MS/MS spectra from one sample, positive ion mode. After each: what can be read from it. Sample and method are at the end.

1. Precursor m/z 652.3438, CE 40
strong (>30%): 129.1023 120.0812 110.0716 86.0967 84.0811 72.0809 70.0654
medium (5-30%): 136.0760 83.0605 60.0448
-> Fragments with one fitting formula: 136.0760 C8H10NO+, 129.1023 C6H13N2O+, 120.0812 C8H10N+, 110.0716 C5H8N3+, 86.0967 C5H12N+, 84.0811 C5H10N+, 83.0605 C4H7N2+, 72.0809 C4H10N+, 70.0654 C4H8N+, 60.0448 C2H6NO+. Often a marker: 120.0812 (phenylalanine immonium), 110.0716 (histidine immonium), 86.0967 (leucine or isoleucine immonium); isomers are possible. The spectrum may be mixed. RT = 11.3 min

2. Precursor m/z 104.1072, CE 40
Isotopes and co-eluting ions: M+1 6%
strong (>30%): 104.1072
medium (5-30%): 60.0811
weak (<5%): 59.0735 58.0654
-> [M]+ of C5H14NO; a weak lead is Choline, C[N+](C)(C)CCO or something close to it. Likely class: Organonitrogen compounds. RT = 11.4 min.
Structure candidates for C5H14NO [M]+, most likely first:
  Choline, C[N+](C)(C)CCO, p=47%
  none of these, p=53%
Peaks:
  m/z 104.1072 C5H14NO+ precursor
  m/z 60.0811 C3H10N+ loss of C2H4O
  m/z 58.0654 C3H8N+ loss of C2H6O

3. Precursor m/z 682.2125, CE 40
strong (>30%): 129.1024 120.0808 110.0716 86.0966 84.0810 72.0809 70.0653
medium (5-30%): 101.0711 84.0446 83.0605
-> Fragments with one fitting formula: 129.1024 C6H13N2O+, 120.0808 C8H10N+, 110.0716 C5H8N3+, 101.0711 C4H9N2O+, 86.0966 C5H12N+, 84.0810 C5H10N+, 84.0446 C4H6NO+, 83.0605 C4H7N2+, 72.0809 C4H10N+, 70.0653 C4H8N+. Often a marker: 120.0808 (phenylalanine immonium), 110.0716 (histidine immonium), 86.0966 (leucine or isoleucine immonium); isomers are possible. The spectrum may be mixed. RT = 11.5 min

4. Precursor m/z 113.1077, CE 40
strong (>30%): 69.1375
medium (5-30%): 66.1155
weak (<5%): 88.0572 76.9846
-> Ion formula probably C6H13N2+. Another ion of the same compound would help confirm this. The spectrum may be mixed. RT = 11.5 min

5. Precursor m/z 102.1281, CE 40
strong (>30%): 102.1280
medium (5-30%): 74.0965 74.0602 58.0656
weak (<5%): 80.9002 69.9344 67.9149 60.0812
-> Mass differences fit C2H4 to 74.0965, C3H6 to 60.0812. Fragments with one fitting formula: 74.0965 C4H12N+, 60.0812 C3H10N+, 58.0656 C3H8N+. The spectrum may be mixed. RT = 11.5 min

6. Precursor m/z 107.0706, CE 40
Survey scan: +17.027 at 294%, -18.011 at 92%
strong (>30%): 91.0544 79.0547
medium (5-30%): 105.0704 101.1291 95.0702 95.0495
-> Ion formula probably C4H11O3+. The call may need more than this one scan. RT = 11.4 min

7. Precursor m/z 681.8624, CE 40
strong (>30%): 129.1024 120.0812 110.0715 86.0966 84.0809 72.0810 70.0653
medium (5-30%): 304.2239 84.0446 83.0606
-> Fragments with one fitting formula: 129.1024 C6H13N2O+, 120.0812 C8H10N+, 110.0715 C5H8N3+, 86.0966 C5H12N+, 84.0809 C5H10N+, 84.0446 C4H6NO+, 83.0606 C4H7N2+, 72.0810 C4H10N+, 70.0653 C4H8N+. Often a marker: 120.0812 (phenylalanine immonium), 110.0715 (histidine immonium), 86.0966 (leucine or isoleucine immonium); isomers are possible. The spectrum may be mixed. RT = 11.5 min

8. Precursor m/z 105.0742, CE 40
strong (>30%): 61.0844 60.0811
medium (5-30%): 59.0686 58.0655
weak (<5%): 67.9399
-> Mass differences fit CO2 to 61.0844. The spectrum may be mixed. RT = 11.4 min

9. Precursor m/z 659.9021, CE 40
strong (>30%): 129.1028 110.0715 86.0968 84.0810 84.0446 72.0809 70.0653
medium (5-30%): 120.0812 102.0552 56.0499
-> Fragments with one fitting formula: 129.1028 C6H13N2O+, 120.0812 C8H10N+, 110.0715 C5H8N3+, 102.0552 C4H8NO2+, 86.0968 C5H12N+, 84.0810 C5H10N+, 84.0446 C4H6NO+, 72.0809 C4H10N+, 70.0653 C4H8N+, 56.0499 C3H6N+. Often a marker: 120.0812 (phenylalanine immonium), 110.0715 (histidine immonium), 86.0968 (leucine or isoleucine immonium); isomers are possible. RT = 11.4 min

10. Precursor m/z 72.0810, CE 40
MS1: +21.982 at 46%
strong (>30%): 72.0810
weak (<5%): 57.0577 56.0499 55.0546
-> C4H10N+; most likely C4H9N as [M+H]+. No structure assigned. RT = 11.3 min.
Peaks:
  m/z 72.0810 C4H10N+ precursor
  m/z 56.0499 C3H6N+ loss of CH4
  m/z 55.0546 C4H7+ loss of NH3

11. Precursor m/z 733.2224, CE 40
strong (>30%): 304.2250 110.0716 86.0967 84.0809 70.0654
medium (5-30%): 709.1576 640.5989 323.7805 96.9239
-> Fragments with one fitting formula: 110.0716 C5H8N3+, 86.0967 C5H12N+, 84.0809 C5H10N+, 70.0654 C4H8N+. Often a marker: 110.0716 (histidine immonium), 86.0967 (leucine or isoleucine immonium), 84.0809 (lysine or pipecolate immonium); isomers are possible. The spectrum may be mixed. RT = 11.4 min

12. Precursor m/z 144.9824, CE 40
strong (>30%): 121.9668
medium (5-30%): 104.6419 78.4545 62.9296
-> Likely inorganic or metal-containing ion. RT = 11.5 min

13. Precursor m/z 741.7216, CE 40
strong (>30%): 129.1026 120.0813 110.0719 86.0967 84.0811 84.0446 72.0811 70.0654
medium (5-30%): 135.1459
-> Fragments with one fitting formula: 129.1026 C6H13N2O+, 120.0813 C8H10N+, 110.0719 C5H8N3+, 86.0967 C5H12N+, 84.0811 C5H10N+, 84.0446 C4H6NO+, 72.0811 C4H10N+, 70.0654 C4H8N+. Often a marker: 120.0813 (phenylalanine immonium), 110.0719 (histidine immonium), 86.0967 (leucine or isoleucine immonium); isomers are possible. RT = 11.5 min

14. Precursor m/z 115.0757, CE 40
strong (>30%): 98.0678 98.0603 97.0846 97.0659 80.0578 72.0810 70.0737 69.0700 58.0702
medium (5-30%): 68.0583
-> C6H11O2+; most likely C6H10O2 as [M+H]+. No structure assigned. The spectrum may be mixed. RT = 11.6 min

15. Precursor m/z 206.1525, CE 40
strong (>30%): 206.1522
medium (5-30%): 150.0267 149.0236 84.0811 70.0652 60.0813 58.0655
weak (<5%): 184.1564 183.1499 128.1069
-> Fragments with one fitting formula: 84.0811 C5H10N+, 70.0652 C4H8N+, 60.0813 C3H10N+, 58.0655 C3H8N+. Often a marker: 84.0811 (lysine or pipecolate immonium), 70.0652 (proline immonium); isomers are possible. RT = 11.3 min

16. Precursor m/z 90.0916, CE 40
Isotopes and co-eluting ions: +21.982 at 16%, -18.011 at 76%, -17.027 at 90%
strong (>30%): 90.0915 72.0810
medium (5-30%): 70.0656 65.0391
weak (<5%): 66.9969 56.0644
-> [M+H]+ of C4H11NO; a weak lead is Dimethylethanolamine, CN(C)CCO or something close to it. Likely class: Organonitrogen compounds. RT = 11.4 min.
Structure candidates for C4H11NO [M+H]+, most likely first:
  Dimethylethanolamine, CN(C)CCO, p=48%
  none of these, p=52%
Peaks:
  m/z 90.0915 C4H12NO+ precursor
  m/z 72.0810 C4H10N+ loss of H2O

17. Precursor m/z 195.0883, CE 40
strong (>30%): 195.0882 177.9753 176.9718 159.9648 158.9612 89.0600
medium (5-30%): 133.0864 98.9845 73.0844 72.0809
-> Fragments with one fitting formula: 133.0864 C6H13O3+, 89.0600 C4H9O2+, 72.0809 C4H10N+. Often a marker: 133.0864 (polyethylene glycol unit), 89.0600 (polyethylene glycol unit); isomers are possible. The spectrum may be mixed. RT = 11.5 min

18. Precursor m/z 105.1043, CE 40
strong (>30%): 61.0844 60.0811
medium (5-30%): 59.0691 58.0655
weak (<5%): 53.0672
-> Fragments with one fitting formula: 60.0811 C3H10N+, 58.0655 C3H8N+. The spectrum may be mixed. RT = 11.5 min

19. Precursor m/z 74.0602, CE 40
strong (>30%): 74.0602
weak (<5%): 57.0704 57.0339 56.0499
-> C3H8NO+; most likely C3H7NO as [M+H]+. No structure assigned. The spectrum may be mixed. RT = 11.5 min.
Structure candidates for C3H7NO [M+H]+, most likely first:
  Aminoacetone, CC(=O)CN, p=36%
  none of these, p=64%
Peaks:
  m/z 74.0602 C3H8NO+ precursor
  m/z 57.0339 C3H5O+ loss of NH3
  m/z 56.0499 C3H6N+ loss of H2O

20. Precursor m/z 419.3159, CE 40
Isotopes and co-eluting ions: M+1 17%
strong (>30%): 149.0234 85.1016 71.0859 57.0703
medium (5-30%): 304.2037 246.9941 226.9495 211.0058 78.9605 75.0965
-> C26H43O4+; most likely C26H42O4 as [M+H]+. No structure assigned. Likely class: Benzene and substituted derivatives. RT = 11.3 min.
Structure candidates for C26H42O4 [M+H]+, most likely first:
  Diisononyl phthalate, CC(C)CCCCCCOC(=O)c1ccccc1C(=O)OCCCCCCC(C)C, p=30%
  Bis(3,5,5-trimethylhexyl) phthalate, CC(CCOC(=O)c1ccccc1C(=O)OCCC(C)CC(C)(C)C)CC(C)(C)C, p=5%
  bis(2,4-dimethylheptyl) benzene-1,2-dicarboxylate, CCCC(C)CC(C)COC(=O)c1ccccc1C(=O)OCC(C)CC(C)CCC, p=3%
  none of these, p=62%
Peaks:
  m/z 304.2037 C19H28O3+•
  m/z 149.0234 C8H5O3+
  m/z 85.1016 C6H13+
  m/z 71.0859 C5H11+
  m/z 57.0703 C4H9+

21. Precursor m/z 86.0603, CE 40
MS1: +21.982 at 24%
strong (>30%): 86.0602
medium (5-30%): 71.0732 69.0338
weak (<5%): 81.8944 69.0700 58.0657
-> The ion is C4H8NO+. RT = 11.4 min

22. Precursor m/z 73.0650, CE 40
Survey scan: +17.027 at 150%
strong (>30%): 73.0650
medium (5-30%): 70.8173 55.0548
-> The ion is C4H9O+. Another ion of the same compound would help confirm this. RT = 11.3 min.
Peaks:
  m/z 73.0650 C4H9O+ precursor
  m/z 55.0548 C4H7+ loss of H2O

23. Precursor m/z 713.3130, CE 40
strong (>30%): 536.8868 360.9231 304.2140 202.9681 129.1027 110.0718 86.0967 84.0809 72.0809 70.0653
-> Fragments with one fitting formula: 129.1027 C6H13N2O+, 110.0718 C5H8N3+, 86.0967 C5H12N+, 84.0809 C5H10N+, 72.0809 C4H10N+, 70.0653 C4H8N+. Often a marker: 110.0718 (histidine immonium), 86.0967 (leucine or isoleucine immonium), 84.0809 (lysine or pipecolate immonium); isomers are possible. The spectrum may be mixed. RT = 11.6 min

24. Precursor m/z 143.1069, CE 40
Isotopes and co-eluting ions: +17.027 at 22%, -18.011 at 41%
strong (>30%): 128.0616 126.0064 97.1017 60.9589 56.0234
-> C8H15O2+; most likely C8H14O2 as [M+H]+. No structure assigned. RT = 11.6 min

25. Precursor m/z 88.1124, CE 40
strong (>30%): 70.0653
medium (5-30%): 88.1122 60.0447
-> Ion formula probably C5H14N+. The spectrum may be mixed. RT = 11.5 min

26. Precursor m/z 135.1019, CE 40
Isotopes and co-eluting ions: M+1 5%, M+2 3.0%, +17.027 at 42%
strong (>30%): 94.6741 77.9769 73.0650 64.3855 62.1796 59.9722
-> C6H15O3+; most likely C6H14O3 as [M+H]+. No structure assigned. Much of the strong signal is not assigned to this ion. RT = 11.4 min

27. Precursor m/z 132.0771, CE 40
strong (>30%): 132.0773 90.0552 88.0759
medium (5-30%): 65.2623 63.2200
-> The ion is C4H10N3O2+. This scan alone may not settle the call. The spectrum may be mixed. RT = 11.3 min

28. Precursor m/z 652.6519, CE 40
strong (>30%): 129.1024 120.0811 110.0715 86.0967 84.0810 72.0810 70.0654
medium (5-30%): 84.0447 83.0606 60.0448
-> Fragments with one fitting formula: 129.1024 C6H13N2O+, 120.0811 C8H10N+, 110.0715 C5H8N3+, 86.0967 C5H12N+, 84.0810 C5H10N+, 84.0447 C4H6NO+, 83.0606 C4H7N2+, 72.0810 C4H10N+, 70.0654 C4H8N+, 60.0448 C2H6NO+. Often a marker: 120.0811 (phenylalanine immonium), 110.0715 (histidine immonium), 86.0967 (leucine or isoleucine immonium); isomers are possible. RT = 11.4 min

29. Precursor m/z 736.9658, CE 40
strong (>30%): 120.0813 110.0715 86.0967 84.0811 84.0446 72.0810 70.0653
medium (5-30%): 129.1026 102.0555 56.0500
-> Fragments with one fitting formula: 129.1026 C6H13N2O+, 120.0813 C8H10N+, 110.0715 C5H8N3+, 102.0555 C4H8NO2+, 86.0967 C5H12N+, 84.0811 C5H10N+, 84.0446 C4H6NO+, 72.0810 C4H10N+, 70.0653 C4H8N+, 56.0500 C3H6N+. Often a marker: 120.0813 (phenylalanine immonium), 110.0715 (histidine immonium), 86.0967 (leucine or isoleucine immonium); isomers are possible. The spectrum may be mixed. RT = 11.4 min

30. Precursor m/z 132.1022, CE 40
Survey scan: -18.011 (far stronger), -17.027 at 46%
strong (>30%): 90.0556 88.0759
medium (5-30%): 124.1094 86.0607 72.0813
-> C6H14NO2+; most likely C6H13NO2 as [M+H]+. No structure assigned. RT = 11.4 min.
Structure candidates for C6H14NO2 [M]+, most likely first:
  2-methyl-2-propan-2-yl-1,3,2-dioxazolidin-2-ium, CC(C)[N+]1(C)OCCO1, p=8%
  2-hydroxy-4,4-dimethylmorpholin-4-ium, C[N+]1(C)CCOC(O)C1, p=3%
  none of these, p=89%
Peaks:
  m/z 90.0556 C3H8NO2+ loss of C3H6
  m/z 88.0759 C4H10NO+ loss of C2H4O
  m/z 86.0607 C4H8NO+ loss of C2H6O
  m/z 72.0813 C4H10N+ loss of C2H4O2

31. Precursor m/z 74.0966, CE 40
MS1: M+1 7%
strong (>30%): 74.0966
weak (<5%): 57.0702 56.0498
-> Ion formula probably C4H12N+. RT = 11.4 min

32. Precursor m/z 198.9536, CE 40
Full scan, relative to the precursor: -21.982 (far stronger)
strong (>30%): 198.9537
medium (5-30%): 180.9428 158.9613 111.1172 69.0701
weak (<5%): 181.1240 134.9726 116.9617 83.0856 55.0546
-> The ion is CH6NaO6P2+. RT = 11.5 min

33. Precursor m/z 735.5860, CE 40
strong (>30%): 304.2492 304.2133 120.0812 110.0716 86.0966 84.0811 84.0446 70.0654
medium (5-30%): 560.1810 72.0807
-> Fragments with one fitting formula: 120.0812 C8H10N+, 110.0716 C5H8N3+, 86.0966 C5H12N+, 84.0811 C5H10N+, 84.0446 C4H6NO+, 72.0807 C4H10N+, 70.0654 C4H8N+. Often a marker: 120.0812 (phenylalanine immonium), 110.0716 (histidine immonium), 86.0966 (leucine or isoleucine immonium); isomers are possible. RT = 11.4 min

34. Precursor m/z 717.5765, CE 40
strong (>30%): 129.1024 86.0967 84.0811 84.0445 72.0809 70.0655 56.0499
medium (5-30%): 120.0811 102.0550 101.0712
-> Fragments with one fitting formula: 129.1024 C6H13N2O+, 120.0811 C8H10N+, 102.0550 C4H8NO2+, 101.0712 C4H9N2O+, 86.0967 C5H12N+, 84.0811 C5H10N+, 84.0445 C4H6NO+, 72.0809 C4H10N+, 70.0655 C4H8N+, 56.0499 C3H6N+. Often a marker: 120.0811 (phenylalanine immonium), 86.0967 (leucine or isoleucine immonium), 84.0811 (lysine or pipecolate immonium); isomers are possible. RT = 11.4 min

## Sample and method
Mass spectrometer: Thermo Q Exactive HF-X Orbitrap
Study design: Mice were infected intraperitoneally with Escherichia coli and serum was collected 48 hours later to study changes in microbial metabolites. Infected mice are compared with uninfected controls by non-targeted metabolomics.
Sample: run type: pooled QC; method: positive ion data-dependent MS/MS; material: Blood (serum); chromatography: HILIC; SeQuant ZIC- pHILIC (150 x 2.1mm,5um)
Project: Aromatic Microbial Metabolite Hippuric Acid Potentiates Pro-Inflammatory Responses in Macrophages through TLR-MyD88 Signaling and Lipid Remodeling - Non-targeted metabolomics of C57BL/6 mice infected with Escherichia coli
